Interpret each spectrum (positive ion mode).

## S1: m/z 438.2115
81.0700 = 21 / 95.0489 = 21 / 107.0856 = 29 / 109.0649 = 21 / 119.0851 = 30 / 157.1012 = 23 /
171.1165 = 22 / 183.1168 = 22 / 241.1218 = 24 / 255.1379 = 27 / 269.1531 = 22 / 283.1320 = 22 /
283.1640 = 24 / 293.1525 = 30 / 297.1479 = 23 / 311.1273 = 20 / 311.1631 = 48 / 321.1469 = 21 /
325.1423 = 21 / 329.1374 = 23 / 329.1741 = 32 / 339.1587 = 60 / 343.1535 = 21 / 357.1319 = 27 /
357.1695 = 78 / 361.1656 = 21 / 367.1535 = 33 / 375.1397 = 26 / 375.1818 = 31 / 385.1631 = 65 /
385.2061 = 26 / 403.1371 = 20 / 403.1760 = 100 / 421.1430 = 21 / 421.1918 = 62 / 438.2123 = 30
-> Ion C22H32NO8+, likely [M+NH4]+ of C22H28O8; structure open. RT 5.6 min.
Peak assignments: 81.0700: C6H9+; 95.0489: C6H7O+; 107.0856: C8H11+; 109.0649: C7H9O+; 119.0851: C9H11+; 157.1012: C12H13+; 171.1165: C13H15+; 183.1168: C14H15+; 241.1218: C16H17O2+; 255.1379: C17H19O2+; 269.1531: C18H21O2+; 293.1525: C20H21O2+; 297.1479: C19H21O3+; 311.1273: C19H19O4+; 311.1631: C20H23O3+; 321.1469: C21H21O3+; 325.1423: C20H21O4+; 329.1374: C19H21O5+; 329.1741: C20H25O4+; 339.1587: C21H23O4+; 343.1535: C20H23O5+; 357.1319: C20H21O6+; 357.1695: C21H25O5+; 367.1535: C22H23O5+; 385.1631: C22H25O6+; 438.2123: precursor

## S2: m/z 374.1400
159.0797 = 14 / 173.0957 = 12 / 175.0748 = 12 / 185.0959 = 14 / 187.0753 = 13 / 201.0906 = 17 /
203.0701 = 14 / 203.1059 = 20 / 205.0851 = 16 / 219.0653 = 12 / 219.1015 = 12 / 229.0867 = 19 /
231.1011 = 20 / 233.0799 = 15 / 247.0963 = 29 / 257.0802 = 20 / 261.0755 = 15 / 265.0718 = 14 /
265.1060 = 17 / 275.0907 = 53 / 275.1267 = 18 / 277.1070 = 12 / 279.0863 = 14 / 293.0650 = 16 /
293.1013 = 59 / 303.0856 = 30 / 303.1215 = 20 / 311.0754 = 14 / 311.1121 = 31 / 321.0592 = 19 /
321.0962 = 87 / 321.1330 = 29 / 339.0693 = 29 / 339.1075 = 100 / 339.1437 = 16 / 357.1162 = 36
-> Probably not a sample metabolite as such: calcium adduct ion, CaC16H29NO4Cl+. RT 2.1 min.

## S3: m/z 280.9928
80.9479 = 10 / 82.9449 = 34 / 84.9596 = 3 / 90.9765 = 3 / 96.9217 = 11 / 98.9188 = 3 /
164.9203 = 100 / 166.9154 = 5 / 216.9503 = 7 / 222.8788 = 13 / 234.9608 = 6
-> Likely inorganic or metal-containing ion. RT 0.6 min.

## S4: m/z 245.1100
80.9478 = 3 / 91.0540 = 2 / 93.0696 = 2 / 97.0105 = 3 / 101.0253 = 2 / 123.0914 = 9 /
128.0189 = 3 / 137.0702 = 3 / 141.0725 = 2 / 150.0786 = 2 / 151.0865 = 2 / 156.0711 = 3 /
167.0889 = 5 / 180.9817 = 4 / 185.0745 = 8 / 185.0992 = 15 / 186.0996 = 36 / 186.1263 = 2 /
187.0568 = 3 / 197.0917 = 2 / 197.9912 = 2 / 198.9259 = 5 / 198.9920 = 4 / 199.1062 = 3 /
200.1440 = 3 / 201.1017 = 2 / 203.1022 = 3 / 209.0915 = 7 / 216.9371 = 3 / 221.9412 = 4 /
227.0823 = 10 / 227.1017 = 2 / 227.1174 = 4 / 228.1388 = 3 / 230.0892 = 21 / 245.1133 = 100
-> Fragments with one fitting formula: 93.0696 C7H9+, 91.0540 C7H7+. RT 0.6 min.

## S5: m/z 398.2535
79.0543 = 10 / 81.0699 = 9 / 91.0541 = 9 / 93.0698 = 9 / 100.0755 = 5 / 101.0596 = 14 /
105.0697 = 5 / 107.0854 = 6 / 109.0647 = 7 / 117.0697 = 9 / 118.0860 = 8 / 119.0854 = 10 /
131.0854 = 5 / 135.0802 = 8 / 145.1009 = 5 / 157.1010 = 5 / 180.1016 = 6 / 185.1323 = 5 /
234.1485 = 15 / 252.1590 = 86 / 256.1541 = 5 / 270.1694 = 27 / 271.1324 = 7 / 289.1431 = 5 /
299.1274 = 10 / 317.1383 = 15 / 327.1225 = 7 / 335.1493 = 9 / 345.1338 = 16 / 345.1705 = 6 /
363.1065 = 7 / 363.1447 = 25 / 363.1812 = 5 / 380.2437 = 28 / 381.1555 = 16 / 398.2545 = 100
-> Mass differences fit H2O to 380.2437. Candidate ion formulas, none certain: C21H36NO6+, score 0.89. The first would be C21H35NO6 as [M+H]+. If C21H36NO6+: fragment formulas: 380.2437 C21H34NO5+, 270.1694 C14H24NO4+, 256.1541 C13H22NO4+, 252.1590 C14H22NO3+, 234.1485 C14H20NO2+, 185.1323 C14H17+, 180.1016 C10H14NO2+, 157.1010 C12H13+, 135.0802 C9H11O+, 131.0854 C10H11+, 119.0854 C9H11+, 118.0860 C5H12NO2+, 117.0697 C9H9+, 109.0647 C7H9O+, 107.0854 C8H11+, 105.0697 C8H9+, 101.0596 C5H9O2+, 100.0755 C5H10NO+, 93.0698 C7H9+, 91.0541 C7H7+, 81.0699 C6H9+, 79.0543 C6H7+. RT 4.3 min.

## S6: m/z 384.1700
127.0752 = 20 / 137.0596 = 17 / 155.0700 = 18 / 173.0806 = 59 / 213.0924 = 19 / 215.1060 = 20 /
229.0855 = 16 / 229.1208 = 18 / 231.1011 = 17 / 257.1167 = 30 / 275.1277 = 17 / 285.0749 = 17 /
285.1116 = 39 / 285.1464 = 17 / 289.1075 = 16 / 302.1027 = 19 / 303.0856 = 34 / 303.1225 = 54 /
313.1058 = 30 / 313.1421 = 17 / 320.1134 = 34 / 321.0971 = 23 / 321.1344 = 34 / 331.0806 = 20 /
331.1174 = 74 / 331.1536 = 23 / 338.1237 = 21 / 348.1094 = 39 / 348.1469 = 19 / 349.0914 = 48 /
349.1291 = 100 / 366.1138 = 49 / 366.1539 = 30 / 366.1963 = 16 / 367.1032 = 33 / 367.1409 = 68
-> Fragments with one fitting formula: 173.0806 C8H13O4+, 155.0700 C8H11O3+, 137.0596 C8H9O2+, 127.0752 C7H11O2+. RT 3.0 min.

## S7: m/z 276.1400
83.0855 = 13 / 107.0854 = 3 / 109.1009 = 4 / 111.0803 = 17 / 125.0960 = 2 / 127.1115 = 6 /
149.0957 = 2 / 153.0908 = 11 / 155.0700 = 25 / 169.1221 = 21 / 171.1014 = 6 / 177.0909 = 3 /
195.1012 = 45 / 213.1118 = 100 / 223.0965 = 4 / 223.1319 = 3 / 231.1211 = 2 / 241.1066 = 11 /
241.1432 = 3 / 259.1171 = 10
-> Fragments with one fitting formula: 111.0803 C7H11O+, 83.0855 C6H11+. RT 4.2 min.

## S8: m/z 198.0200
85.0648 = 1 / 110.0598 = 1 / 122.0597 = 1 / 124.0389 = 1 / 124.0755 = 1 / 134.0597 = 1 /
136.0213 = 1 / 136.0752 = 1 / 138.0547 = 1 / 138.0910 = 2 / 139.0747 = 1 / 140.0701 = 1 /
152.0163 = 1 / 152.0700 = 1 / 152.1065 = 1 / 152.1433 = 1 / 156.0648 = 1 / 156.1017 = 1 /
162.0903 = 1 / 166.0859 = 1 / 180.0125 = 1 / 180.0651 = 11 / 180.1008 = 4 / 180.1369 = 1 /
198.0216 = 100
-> Fragments with one fitting formula: 138.0547 C7H8NO2+, 110.0598 C6H8NO+. RT 2.5 min.
